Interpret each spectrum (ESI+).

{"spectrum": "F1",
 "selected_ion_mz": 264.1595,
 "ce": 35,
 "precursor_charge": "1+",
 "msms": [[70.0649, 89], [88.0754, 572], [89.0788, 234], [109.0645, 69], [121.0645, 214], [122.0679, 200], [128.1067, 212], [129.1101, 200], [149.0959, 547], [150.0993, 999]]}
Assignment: Likely formula C15H21NO3 ([M+H]+, ion C15H22NO3+). Much of the strong signal is not assigned to this ion. It comes off at 1.2 min.

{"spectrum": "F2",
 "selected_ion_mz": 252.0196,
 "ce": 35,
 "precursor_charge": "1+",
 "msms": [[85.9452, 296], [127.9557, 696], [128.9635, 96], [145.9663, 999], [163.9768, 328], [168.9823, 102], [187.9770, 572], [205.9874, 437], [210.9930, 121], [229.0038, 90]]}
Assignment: Reads as inorganic or metal-containing ion. It comes off at 1.2 min.

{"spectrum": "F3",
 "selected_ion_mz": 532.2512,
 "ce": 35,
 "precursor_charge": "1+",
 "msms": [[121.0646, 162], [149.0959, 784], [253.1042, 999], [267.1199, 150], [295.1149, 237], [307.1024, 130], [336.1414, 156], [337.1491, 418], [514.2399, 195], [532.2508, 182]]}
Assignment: Mass differences fit H2O to 514.2399. Candidate ion formulas, none certain: C26H39NNaO9+ (100% of fragment height). If right, neutral C26H39NO9, [M+Na]+. If C26H39NNaO9+: fragment formulas: 514.2399 C26H37NNaO8+, 337.1491 C14H25O9+, 336.1414 C15H23NNaO6+, 295.1149 C13H20NaO6+, 267.1199 C12H20NaO5+, 253.1042 C11H18NaO5+, 149.0959 C10H13O+, 121.0646 C8H9O+. It comes off at 1.3 min.

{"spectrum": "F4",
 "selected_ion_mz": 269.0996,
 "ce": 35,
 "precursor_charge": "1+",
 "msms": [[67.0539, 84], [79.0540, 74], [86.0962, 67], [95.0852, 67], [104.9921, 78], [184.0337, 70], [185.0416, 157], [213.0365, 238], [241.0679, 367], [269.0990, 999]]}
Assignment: Mass differences fit C2H4 to 241.0679, C4H8 to 213.0365. Fragments with one fitting formula: 95.0852 C7H11+, 86.0962 C5H12N+, 79.0540 C6H7+, 67.0539 C5H7+. Possible markers: 86.0962 (leucine or isoleucine immonium). It comes off at 1.3 min.

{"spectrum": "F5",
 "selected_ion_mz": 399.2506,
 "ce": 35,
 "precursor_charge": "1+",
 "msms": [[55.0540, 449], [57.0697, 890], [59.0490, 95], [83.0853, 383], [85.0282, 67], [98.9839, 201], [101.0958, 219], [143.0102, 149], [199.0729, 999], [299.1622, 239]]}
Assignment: Tentatively Tri(butoxyethyl)phosphate, CCCCOCCOP(=O)(OCCOCCCC)OCCOCCCC (C18H39O7P, [M+H]+). Likely class: Organic phosphoric acids and derivatives. It comes off at 1.3 min.
Chance of each structure for C18H39O7P [M+H]+: 0.54 Tri(butoxyethyl)phosphate, CCCCOCCOP(=O)(OCCOCCCC)OCCOCCCC | 0.46 not listed
Peaks: 55.0540: C4H7+ | 57.0697: C4H9+ | 59.0490: C3H7O+ | 83.0853: C6H11+ | 85.0282: C4H5O2+ | 98.9839: H4O4P+ | 101.0958: C6H13O+ | 143.0102: C2H8O5P+ | 199.0729: C6H16O5P+

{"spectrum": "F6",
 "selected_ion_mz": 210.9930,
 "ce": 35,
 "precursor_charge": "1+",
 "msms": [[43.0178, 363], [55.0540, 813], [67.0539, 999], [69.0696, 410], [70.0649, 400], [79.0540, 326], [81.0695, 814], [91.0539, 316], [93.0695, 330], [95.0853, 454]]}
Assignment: No confident match or formula. It comes off at 1.3 min.

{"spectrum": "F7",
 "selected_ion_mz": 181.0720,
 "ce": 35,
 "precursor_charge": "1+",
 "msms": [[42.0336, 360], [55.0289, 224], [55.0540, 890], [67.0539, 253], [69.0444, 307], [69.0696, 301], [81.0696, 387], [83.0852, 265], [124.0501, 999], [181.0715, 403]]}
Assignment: [M+H]+ of C7H8N4O2, probably Theophylline, Cn1c(=O)c2[nH]cnc2n(C)c1=O. The spectrum may be mixed. It comes off at 1.3 min.
Chance of each structure for C7H8N4O2 [M+H]+: 0.81 Theophylline, Cn1c(=O)c2[nH]cnc2n(C)c1=O | 0.05 Paraxanthine, Cn1c(O)nc2ncn(C)c2c1=O | 0.14 not listed
Peaks: 42.0336: C2H4N+ | 55.0289: C2H3N2+ | 55.0540: C4H7+ | 67.0539: C5H7+ | 69.0444: C3H5N2+ | 69.0696: C5H9+ | 124.0501: C5H6N3O+ | 181.0715: C7H9N4O2+ precursor

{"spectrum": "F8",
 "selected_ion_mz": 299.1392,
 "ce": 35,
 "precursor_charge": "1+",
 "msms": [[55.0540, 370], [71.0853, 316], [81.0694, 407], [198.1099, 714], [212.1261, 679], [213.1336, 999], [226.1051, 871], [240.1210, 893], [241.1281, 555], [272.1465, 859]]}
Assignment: The ion is C17H19N2O3+. This scan alone may not settle the call. Much of the strong signal is not assigned to this ion. It comes off at 1.3 min.

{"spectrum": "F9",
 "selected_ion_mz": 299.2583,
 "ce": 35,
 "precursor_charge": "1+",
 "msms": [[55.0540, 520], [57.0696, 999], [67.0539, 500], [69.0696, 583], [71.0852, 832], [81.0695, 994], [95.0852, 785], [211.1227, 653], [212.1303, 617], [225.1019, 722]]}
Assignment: Fragments with one fitting formula: 95.0852 C7H11+, 81.0695 C6H9+, 71.0852 C5H11+, 69.0696 C5H9+, 67.0539 C5H7+, 57.0696 C4H9+, 55.0540 C4H7+. Candidate ion formulas, none certain: C18H35O3+ (62% of fragment height). The spectrum may be mixed. It comes off at 1.3 min.

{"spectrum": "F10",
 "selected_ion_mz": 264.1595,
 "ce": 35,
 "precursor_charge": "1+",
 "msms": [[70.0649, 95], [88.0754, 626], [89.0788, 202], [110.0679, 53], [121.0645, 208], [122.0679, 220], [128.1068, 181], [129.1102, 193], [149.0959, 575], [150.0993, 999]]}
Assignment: Likely formula C15H21NO3 ([M+H]+, ion C15H22NO3+). Much of the strong signal is not assigned to this ion. It comes off at 1.3 min.

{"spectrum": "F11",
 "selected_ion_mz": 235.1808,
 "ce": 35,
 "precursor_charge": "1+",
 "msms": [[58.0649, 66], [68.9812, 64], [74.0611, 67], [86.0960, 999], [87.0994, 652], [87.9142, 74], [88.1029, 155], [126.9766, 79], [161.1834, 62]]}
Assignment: Likely formula C14H22N2O ([M+H]+, ion C14H23N2O+). Likely class: Benzene and substituted derivatives. This scan alone may not settle the call. It comes off at 1.3 min.
Peaks: 58.0649: C3H8N+ | 86.0960: C5H12N+

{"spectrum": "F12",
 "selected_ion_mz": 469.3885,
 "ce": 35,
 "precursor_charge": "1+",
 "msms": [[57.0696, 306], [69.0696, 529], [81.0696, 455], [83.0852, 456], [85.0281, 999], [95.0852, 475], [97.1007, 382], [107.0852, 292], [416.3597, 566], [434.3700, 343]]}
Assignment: Fragments with one fitting formula: 107.0852 C8H11+, 97.1007 C7H13+, 95.0852 C7H11+, 85.0281 C4H5O2+, 83.0852 C6H11+, 81.0696 C6H9+, 69.0696 C5H9+, 57.0696 C4H9+. It comes off at 1.4 min.

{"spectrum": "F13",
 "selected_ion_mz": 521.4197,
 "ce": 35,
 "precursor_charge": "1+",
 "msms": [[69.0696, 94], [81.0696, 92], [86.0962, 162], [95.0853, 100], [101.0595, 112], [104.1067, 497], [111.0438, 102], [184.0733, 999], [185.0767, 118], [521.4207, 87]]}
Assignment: Fragments with one fitting formula: 111.0438 C6H7O2+, 104.1067 C5H14NO+, 101.0595 C5H9O2+, 95.0853 C7H11+, 86.0962 C5H12N+, 81.0696 C6H9+, 69.0696 C5H9+. Possible markers: 104.1067 (choline). It comes off at 1.4 min.

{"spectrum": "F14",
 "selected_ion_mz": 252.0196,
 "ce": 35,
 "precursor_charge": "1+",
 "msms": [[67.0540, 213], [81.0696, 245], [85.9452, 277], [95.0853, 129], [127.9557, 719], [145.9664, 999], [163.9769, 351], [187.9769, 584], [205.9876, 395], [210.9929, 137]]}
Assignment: Reads as inorganic or metal-containing ion. It comes off at 1.4 min.

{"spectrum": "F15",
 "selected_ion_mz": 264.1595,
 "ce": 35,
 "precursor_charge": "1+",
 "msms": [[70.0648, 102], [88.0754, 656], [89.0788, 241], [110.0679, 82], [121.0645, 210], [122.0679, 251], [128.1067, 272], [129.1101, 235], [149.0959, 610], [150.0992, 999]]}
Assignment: Likely formula C15H21NO3 ([M+H]+, ion C15H22NO3+). It comes off at 1.4 min.
Chance of each structure for C15H21NO3 [M+H]+: 0.27 1-(4-methoxyphenyl)-2-methyl-2-morpholin-4-ylpropan-1-one, COc1ccc(C(=O)C(C)(C)N2CCOCC2)cc1 | 0.05 1-(3-methoxyphenyl)-2-methyl-2-morpholin-4-ylpropan-1-one, COc1cccc(C(=O)C(C)(C)N2CCOCC2)c1 | 0.04 2-(4-methoxyphenyl)-2-methyl-1-morpholin-4-ylpropan-1-one, COc1ccc(C(C)(C)C(=O)N2CCOCC2)cc1 | 0.64 not listed
Peaks: 70.0648: C4H8N+ | 88.0754: C4H10NO+ | 121.0645: C8H9O+ | 128.1067: C7H14NO+ | 149.0959: C10H13O+

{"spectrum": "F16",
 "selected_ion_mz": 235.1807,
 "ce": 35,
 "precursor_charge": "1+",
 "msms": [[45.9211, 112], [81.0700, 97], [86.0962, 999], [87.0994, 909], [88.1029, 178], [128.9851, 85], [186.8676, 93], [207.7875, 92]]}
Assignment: Likely formula C14H22N2O ([M+H]+, ion C14H23N2O+). Much of the strong signal is not assigned to this ion. It comes off at 1.4 min.

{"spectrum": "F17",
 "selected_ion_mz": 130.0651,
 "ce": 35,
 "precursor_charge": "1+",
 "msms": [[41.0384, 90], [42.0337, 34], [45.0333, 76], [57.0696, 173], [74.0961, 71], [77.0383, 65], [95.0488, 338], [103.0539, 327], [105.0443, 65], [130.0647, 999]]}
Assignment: The ion is C9H8N+. It comes off at 1.4 min.

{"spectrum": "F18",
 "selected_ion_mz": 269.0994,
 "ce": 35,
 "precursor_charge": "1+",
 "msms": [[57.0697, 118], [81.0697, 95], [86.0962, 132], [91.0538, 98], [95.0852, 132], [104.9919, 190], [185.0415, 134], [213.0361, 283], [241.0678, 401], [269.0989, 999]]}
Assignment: Mass differences fit C2H4 to 241.0678, C4H8 to 213.0361. Fragments with one fitting formula: 95.0852 C7H11+, 91.0538 C7H7+, 86.0962 C5H12N+, 81.0697 C6H9+, 57.0697 C4H9+. Possible markers: 91.0538 (benzyl or tropylium), 86.0962 (leucine or isoleucine immonium). It comes off at 1.4 min.

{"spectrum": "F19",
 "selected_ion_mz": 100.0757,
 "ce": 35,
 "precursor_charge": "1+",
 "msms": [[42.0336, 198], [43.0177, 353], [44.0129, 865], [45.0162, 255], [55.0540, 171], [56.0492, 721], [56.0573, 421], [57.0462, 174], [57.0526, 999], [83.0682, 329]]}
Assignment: The ion is C5H10NO+. It comes off at 1.4 min.
Peaks: 42.0336: C2H4N+ | 43.0177: C2H3O+ | 44.0129: CH2NO+ | 55.0540: C4H7+ | 56.0492: C3H6N+

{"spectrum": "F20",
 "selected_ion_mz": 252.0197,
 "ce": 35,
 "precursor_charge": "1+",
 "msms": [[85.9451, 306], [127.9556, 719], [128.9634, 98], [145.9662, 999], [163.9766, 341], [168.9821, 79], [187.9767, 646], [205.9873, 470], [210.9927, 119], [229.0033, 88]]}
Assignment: Reads as inorganic or metal-containing ion. It comes off at 1.5 min.

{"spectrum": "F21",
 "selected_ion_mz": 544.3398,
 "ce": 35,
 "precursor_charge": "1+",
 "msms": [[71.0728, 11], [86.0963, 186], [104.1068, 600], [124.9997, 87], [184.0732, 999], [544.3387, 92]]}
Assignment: A weak lead: LPC 20:4, C28H50NO7P, [M+H]+. It comes off at 1.5 min.
Peaks: 86.0963: C5H12N+ | 104.1068: C5H14NO+ | 124.9997: C2H6O4P+ | 184.0732: C5H15NO4P+ | 544.3387: C28H51NO7P+ precursor

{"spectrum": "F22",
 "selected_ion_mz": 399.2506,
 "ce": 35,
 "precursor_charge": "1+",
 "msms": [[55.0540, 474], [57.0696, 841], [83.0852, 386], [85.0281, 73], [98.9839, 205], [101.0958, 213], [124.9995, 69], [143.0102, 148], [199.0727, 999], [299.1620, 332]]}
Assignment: Tentatively Tri(butoxyethyl)phosphate, CCCCOCCOP(=O)(OCCOCCCC)OCCOCCCC (C18H39O7P, [M+H]+). Likely class: Organic phosphoric acids and derivatives. It comes off at 1.5 min.
Chance of each structure for C18H39O7P [M+H]+: 0.54 Tri(butoxyethyl)phosphate, CCCCOCCOP(=O)(OCCOCCCC)OCCOCCCC | 0.46 not listed
Peaks: 55.0540: C4H7+ | 57.0696: C4H9+ | 83.0852: C6H11+ | 85.0281: C4H5O2+ | 98.9839: H4O4P+ | 101.0958: C6H13O+ | 124.9995: C2H6O4P+ | 143.0102: C2H8O5P+ | 199.0727: C6H16O5P+

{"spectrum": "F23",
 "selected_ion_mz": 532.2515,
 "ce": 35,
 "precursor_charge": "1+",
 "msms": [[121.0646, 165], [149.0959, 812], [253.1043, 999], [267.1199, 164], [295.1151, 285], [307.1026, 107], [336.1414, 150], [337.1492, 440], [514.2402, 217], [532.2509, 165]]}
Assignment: Mass differences fit H2O to 514.2402. Fragments with one fitting formula: 149.0959 C10H13O+, 121.0646 C8H9O+. It comes off at 1.5 min.

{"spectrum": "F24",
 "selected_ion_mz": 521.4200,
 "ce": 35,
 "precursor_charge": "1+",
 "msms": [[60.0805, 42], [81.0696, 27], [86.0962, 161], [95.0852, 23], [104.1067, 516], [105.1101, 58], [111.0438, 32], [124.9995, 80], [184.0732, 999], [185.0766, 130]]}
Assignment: Fragments with one fitting formula: 104.1067 C5H14NO+, 86.0962 C5H12N+. Possible markers: 104.1067 (choline). It comes off at 1.5 min.

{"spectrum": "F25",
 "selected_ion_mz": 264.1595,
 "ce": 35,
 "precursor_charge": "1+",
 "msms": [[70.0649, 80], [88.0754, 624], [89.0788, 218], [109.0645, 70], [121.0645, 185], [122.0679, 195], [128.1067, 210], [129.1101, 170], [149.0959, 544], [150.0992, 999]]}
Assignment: Likely formula C15H21NO3 ([M+H]+, ion C15H22NO3+). Much of the strong signal is not assigned to this ion. It comes off at 1.5 min.

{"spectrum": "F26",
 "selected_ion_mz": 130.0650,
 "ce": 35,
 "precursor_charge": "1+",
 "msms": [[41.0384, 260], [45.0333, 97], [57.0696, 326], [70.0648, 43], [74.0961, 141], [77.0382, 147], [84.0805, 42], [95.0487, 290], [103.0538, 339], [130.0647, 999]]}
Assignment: The ion is C9H8N+. It comes off at 1.5 min.

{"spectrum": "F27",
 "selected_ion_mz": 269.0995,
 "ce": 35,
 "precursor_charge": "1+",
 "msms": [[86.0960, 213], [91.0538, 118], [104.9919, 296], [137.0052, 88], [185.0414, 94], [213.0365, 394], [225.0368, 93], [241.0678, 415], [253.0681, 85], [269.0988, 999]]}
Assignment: Mass differences fit C2H4 to 241.0678, C4H8 to 213.0365. Fragments with one fitting formula: 91.0538 C7H7+, 86.0960 C5H12N+. Possible markers: 91.0538 (benzyl or tropylium), 86.0960 (leucine or isoleucine immonium). It comes off at 1.5 min.

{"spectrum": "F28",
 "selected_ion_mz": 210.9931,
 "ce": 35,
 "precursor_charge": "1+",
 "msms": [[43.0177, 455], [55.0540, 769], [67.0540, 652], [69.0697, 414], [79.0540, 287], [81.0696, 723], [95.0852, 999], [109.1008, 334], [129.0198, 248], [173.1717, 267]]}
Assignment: Not annotated. It comes off at 1.5 min.

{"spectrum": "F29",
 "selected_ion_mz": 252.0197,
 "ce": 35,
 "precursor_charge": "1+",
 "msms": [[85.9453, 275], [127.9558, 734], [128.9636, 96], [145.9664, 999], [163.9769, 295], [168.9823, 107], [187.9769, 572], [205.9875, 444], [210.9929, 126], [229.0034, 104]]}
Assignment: Reads as inorganic or metal-containing ion. It comes off at 1.5 min.

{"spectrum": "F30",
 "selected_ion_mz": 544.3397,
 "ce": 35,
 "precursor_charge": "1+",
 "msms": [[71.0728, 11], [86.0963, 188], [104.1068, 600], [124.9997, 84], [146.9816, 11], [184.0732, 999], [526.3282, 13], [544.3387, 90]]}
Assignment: Ion formula probably C26H52NNaO7P+. Another ion of the same compound would help confirm this. It comes off at 1.6 min.
Peaks: 86.0963: C5H12N+ | 104.1068: C5H14NO+ | 544.3387: C26H52NNaO7P+ precursor

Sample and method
Sample origin: Homo sapiens
Acquired on: Thermo Orbitrap Fusion Lumos Tribrid
Study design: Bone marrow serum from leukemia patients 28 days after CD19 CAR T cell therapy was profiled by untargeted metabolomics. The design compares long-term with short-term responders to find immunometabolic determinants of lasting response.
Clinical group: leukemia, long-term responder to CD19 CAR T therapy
Material: bone marrow serum
Time: day 28 after CAR T infusion
Method: HILIC positive
Treatment: CD19 CAR T cell therapy
Dataset: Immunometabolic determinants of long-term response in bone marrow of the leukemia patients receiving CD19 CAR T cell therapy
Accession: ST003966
